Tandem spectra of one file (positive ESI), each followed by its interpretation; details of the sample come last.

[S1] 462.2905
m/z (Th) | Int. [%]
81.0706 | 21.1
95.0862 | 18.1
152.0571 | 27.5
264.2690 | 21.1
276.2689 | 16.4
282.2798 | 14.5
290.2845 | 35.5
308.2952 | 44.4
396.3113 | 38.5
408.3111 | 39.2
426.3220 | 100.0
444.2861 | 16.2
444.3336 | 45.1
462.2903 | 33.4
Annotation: By mass alone: 95.0862 C7H11+, 81.0706 C6H9+. Observed at 8.5 min.

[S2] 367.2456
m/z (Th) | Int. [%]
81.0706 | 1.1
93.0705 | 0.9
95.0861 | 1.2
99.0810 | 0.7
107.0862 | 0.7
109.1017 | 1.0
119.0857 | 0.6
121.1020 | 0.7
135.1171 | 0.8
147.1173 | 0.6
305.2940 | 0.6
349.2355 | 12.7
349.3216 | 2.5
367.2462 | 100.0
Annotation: Likely bempedoic acid, CC(C)(CCCCCC(O)CCCCCC(C)(C)C(=O)O)C(=O)O or a close isomer (C19H36O5, [M+Na]+). Observed at 9.0 min.
Peak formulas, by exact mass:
  81.0706 C6H9+
  93.0705 C7H9+
  95.0861 C7H11+
  99.0810 C6H11O+
  107.0862 C8H11+
  109.1017 C8H13+
  119.0857 C9H11+
  121.1020 C9H13+
  135.1171 C10H15+
  147.1173 C11H15+
  349.2355 C19H34NaO4+ loss of H2O
  367.2462 precursor
Candidates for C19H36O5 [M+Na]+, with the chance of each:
  bempedoic acid, CC(C)(CCCCCC(O)CCCCCC(C)(C)C(=O)O)C(=O)O, p=72%
  10-hydroxynonadecanedioic acid, O=C(O)CCCCCCCCC(O)CCCCCCCCC(=O)O, p=5%
  other, p=23%

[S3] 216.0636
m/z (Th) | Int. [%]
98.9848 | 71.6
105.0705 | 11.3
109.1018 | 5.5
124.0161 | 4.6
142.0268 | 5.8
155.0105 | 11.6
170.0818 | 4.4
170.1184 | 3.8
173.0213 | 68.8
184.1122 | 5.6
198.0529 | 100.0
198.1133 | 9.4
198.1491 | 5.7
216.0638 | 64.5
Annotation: Tentatively glycerol-3-phosphoethanolamine, NCCOP(=O)(O)OCC(O)CO (C5H14NO6P, [M+H]+). Likely class: Glycerophospholipids. Observed at 8.9 min.
Peak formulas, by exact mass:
  98.9848 H4O4P+
  124.0161 C2H7NO3P+ loss of C3H8O3
  142.0268 C2H9NO4P+ loss of C3H6O2
  155.0105 C3H8O5P+ loss of C2H7NO
  173.0213 C3H10O6P+ loss of C2H5N
  198.0529 C5H13NO5P+ loss of H2O
  216.0638 precursor
Candidates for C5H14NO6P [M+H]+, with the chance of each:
  glycerol-3-phosphoethanolamine, NCCOP(=O)(O)OCC(O)CO, p=59%
  other, p=41%

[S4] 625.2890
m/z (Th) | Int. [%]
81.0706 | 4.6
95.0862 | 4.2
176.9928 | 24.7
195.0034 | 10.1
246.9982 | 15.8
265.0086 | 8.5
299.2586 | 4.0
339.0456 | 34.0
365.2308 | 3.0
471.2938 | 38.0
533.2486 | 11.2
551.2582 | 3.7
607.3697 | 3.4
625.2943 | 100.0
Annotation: By mass alone: 95.0862 C7H11+, 81.0706 C6H9+. Observed at 8.9 min.

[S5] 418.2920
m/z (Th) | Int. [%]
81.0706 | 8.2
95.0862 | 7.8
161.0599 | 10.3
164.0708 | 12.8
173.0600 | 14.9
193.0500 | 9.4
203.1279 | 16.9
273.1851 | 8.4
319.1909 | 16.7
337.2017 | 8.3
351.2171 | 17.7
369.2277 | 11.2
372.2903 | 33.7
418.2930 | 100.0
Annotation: Tentative composition C20H40N3O6+. Another ion of the same compound would help confirm this. Observed at 8.7 min.
Peak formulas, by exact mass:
  81.0706 C6H9+
  95.0862 C7H11+
  161.0599 C10H9O2+
  164.0708 C9H10NO2+
  173.0600 C11H9O2+
  193.0500 C10H9O4+
  203.1279 C10H19O4+
  273.1851 C18H25O2+
  418.2930 precursor

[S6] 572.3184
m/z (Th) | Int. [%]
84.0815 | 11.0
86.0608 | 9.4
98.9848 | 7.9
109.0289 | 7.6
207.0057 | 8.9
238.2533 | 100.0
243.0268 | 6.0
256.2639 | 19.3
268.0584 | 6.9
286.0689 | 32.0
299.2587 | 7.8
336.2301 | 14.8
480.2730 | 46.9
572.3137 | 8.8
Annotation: By mass alone: 109.0289 C6H5O2+, 86.0608 C4H8NO+, 84.0815 C5H10N+. Tentative formulas, best first: C25H51NO11P+ (94% of fragment height). Observed at 8.6 min.

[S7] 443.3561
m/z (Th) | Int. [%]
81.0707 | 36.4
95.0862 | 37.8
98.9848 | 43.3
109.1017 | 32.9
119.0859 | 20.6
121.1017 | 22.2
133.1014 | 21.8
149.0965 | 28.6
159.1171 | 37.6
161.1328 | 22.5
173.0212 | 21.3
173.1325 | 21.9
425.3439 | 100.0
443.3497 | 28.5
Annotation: By mass alone: 173.1325 C13H17+, 161.1328 C12H17+, 159.1171 C12H15+, 149.0965 C10H13O+, 133.1014 C10H13+, 121.1017 C9H13+, 119.0859 C9H11+, 109.1017 C8H13+, 95.0862 C7H11+, 81.0707 C6H9+. Observed at 8.9 min.

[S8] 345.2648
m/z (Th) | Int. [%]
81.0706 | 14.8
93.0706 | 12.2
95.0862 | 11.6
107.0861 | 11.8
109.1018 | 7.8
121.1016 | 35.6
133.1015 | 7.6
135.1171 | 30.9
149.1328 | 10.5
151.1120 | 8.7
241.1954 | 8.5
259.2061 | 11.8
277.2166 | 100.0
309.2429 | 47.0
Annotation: Tentatively the lipid FA 18:1;O3 methyl ester (C19H36O5, [M+H]+). Observed at 8.8 min.
Peak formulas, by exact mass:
  81.0706 C6H9+
  93.0706 C7H9+
  95.0862 C7H11+
  107.0861 C8H11+
  109.1018 C8H13+
  121.1016 C9H13+
  133.1015 C10H13+
  135.1171 C10H15+
  149.1328 C11H17+
  151.1120 C10H15O+
  241.1954 C18H25+
  259.2061 C18H27O+ loss of CH10O4
  277.2166 C18H29O2+ loss of CH8O3
  309.2429 C19H33O3+ loss of 2 H2O

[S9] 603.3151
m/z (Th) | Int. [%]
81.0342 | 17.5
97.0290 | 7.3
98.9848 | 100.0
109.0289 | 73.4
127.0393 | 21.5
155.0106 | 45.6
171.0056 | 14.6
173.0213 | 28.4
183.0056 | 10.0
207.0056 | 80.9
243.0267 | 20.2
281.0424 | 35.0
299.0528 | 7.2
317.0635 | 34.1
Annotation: Tentative composition C26H52O13P+. Observed at 8.9 min.
Peak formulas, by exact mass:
  81.0342 C5H5O+
  97.0290 C5H5O2+
  98.9848 H4O4P+
  109.0289 C6H5O2+
  127.0393 C6H7O3+
  155.0106 C3H8O5P+
  171.0056 C3H8O6P+
  173.0213 C3H10O6P+
  183.0056 C4H8O6P+
  207.0056 C6H8O6P+
  243.0267 C6H12O8P+
  281.0424 C9H14O8P+
  299.0528 C9H16O9P+
  317.0635 C9H18O10P+

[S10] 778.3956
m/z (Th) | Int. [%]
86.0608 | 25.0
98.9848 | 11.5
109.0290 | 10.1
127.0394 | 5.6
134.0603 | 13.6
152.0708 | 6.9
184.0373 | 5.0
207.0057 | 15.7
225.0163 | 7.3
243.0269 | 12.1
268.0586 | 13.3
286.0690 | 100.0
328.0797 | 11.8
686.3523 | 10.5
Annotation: By mass alone: 127.0394 C6H7O3+, 109.0290 C6H5O2+, 86.0608 C4H8NO+. Observed at 8.9 min.

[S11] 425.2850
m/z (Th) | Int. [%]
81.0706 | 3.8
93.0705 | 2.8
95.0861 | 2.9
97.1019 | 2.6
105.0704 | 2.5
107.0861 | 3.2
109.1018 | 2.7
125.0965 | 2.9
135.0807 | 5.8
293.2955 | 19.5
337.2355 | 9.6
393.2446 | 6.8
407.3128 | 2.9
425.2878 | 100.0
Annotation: By mass alone: 135.0807 C9H11O+, 125.0965 C8H13O+, 109.1018 C8H13+, 107.0861 C8H11+, 105.0704 C8H9+, 97.1019 C7H13+, 95.0861 C7H11+, 93.0705 C7H9+, 81.0706 C6H9+. Observed at 8.9 min.

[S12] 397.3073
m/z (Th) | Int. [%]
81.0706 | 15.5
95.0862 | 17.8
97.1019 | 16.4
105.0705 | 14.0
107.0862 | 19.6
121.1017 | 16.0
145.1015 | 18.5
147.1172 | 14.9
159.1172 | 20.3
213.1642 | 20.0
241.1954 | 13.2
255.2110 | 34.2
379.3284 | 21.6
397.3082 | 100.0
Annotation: By mass alone: 159.1172 C12H15+, 147.1172 C11H15+, 145.1015 C11H13+, 121.1017 C9H13+, 107.0862 C8H11+, 105.0705 C8H9+, 97.1019 C7H13+, 95.0862 C7H11+, 81.0706 C6H9+. Observed at 8.8 min.

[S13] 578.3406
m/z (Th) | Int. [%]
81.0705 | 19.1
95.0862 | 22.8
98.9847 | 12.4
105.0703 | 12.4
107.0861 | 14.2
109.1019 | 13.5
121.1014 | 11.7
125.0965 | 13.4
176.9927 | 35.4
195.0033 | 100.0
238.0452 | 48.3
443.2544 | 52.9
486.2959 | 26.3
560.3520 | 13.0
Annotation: By mass alone: 125.0965 C8H13O+, 121.1014 C9H13+, 109.1019 C8H13+, 107.0861 C8H11+, 105.0703 C8H9+, 95.0862 C7H11+, 81.0705 C6H9+. Observed at 9.0 min.

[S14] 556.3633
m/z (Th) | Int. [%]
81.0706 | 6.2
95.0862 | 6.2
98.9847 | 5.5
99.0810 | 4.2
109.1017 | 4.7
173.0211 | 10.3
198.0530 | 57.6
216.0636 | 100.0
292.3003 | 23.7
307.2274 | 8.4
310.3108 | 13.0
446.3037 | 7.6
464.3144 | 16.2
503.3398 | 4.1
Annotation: Tentative composition C33H50NO6+. Another ion of the same compound would help confirm this. Observed at 8.9 min.
Peak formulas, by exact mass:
  81.0706 C6H9+
  95.0862 C7H11+
  99.0810 C6H11O+
  109.1017 C8H13+
  198.0530 C9H10O5+•
  216.0636 C9H12O6+•
  292.3003 C20H38N+
  307.2274 C19H31O3+
  310.3108 C20H40NO+
  464.3144 C27H44O6+•
  503.3398 C30H47O6+ loss of C3H3N

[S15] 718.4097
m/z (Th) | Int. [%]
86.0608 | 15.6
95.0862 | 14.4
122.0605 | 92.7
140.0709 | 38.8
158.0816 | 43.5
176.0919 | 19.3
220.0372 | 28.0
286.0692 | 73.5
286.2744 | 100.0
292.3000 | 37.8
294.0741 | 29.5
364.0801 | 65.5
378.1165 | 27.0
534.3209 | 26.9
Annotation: By mass alone: 158.0816 C7H12NO3+, 140.0709 C7H10NO2+, 122.0605 C7H8NO+, 95.0862 C7H11+, 86.0608 C4H8NO+. Tentative formulas, best first: C39H61NO9P+ (100% of fragment height). Observed at 8.8 min.

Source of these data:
Organism or sample type: Mus musculus
MS platform: Q Exactive
Preparation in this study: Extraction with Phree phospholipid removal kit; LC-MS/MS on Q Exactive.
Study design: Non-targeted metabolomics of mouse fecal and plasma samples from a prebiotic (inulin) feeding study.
Sample metadata: treatment: inulin prebiotic; material: feces; extract: Phree phospholipid removal kit
Title: Plasma and Fecal Samples
